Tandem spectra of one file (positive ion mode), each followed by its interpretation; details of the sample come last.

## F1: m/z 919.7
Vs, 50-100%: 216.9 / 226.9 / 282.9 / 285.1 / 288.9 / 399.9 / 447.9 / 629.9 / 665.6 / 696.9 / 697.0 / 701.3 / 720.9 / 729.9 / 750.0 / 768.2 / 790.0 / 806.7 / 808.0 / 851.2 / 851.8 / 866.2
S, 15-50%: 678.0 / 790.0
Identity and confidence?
Ion formula probably C48H96NaO14+. Another ion of the same compound would help confirm this. It comes off at 7.6 min.

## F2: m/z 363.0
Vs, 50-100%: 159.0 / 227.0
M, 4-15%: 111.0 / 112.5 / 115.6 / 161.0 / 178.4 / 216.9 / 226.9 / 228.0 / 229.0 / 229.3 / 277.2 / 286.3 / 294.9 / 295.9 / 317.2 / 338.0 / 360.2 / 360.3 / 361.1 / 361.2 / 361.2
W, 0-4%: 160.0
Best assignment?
Likely inorganic or metal-containing ion. A better scan would help confirm this. (p = 0.52). It comes off at 11.3 min.

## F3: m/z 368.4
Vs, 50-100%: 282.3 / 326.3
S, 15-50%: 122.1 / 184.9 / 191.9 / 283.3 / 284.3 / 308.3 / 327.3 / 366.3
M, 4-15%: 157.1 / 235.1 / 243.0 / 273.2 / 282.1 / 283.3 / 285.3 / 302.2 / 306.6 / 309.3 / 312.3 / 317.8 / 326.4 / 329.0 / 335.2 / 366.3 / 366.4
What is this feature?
Ion formula probably C24H50NO+. A better scan would help confirm this. It comes off at 11.1 min.

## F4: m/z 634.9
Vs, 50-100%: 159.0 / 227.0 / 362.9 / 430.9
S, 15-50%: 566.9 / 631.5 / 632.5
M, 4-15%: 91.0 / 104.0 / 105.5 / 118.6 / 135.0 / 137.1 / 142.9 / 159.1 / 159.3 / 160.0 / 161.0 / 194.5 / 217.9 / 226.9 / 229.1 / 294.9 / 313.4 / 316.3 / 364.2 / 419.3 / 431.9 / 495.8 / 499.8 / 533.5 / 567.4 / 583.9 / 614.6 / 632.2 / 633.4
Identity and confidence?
Likely inorganic or metal-containing ion. A better scan would help confirm this. (p = 0.72). It comes off at 12.4 min.

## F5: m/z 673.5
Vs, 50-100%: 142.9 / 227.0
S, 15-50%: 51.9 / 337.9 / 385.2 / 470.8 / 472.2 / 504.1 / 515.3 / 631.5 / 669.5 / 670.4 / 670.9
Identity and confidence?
Ion formula probably C40H74KO5+. Another ion of the same compound would help confirm this. It comes off at 8.8 min.

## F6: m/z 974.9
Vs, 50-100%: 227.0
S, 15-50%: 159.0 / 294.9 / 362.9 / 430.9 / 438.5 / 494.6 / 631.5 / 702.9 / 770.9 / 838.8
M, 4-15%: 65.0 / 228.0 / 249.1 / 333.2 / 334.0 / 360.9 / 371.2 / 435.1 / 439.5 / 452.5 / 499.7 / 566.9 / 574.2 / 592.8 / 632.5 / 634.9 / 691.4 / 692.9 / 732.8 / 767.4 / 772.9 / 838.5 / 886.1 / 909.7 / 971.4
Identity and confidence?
Ion formula probably C62H120NO6+. A better scan would help confirm this. It comes off at 10.9 min.

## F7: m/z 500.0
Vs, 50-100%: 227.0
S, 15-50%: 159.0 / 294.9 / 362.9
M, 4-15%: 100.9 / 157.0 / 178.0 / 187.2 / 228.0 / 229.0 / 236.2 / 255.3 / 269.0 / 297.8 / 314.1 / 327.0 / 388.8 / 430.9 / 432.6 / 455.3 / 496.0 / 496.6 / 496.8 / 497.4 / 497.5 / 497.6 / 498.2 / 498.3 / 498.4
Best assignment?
Likely inorganic or metal-containing ion. A better scan would help confirm this. (p = 0.78). It comes off at 12.1 min.

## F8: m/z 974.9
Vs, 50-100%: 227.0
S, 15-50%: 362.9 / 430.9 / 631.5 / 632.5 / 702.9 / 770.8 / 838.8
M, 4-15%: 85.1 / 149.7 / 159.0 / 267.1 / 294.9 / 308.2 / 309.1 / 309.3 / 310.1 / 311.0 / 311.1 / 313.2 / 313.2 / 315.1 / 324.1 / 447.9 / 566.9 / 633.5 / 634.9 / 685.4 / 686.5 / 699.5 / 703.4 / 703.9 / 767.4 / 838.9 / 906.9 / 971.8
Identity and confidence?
Ion formula probably C62H120NO6+. A better scan would help confirm this. It comes off at 11.8 min.

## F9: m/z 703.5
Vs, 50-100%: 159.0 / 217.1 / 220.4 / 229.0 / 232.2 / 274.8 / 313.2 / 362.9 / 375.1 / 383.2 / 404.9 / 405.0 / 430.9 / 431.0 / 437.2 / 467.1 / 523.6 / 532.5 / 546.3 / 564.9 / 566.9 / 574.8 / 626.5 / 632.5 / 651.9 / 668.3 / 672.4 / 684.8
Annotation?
Ion formula probably C40H72NaO8+. Another ion of the same compound would help confirm this. It comes off at 8.2 min.

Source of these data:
Organism or sample type: Cyanobacteria
Instrument: maXis
Preparation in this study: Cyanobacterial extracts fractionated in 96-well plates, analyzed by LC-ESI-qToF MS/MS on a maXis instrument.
Sample: method: LC-ESI-qToF MS/MS, maXis
Data set: Cyanobacteria
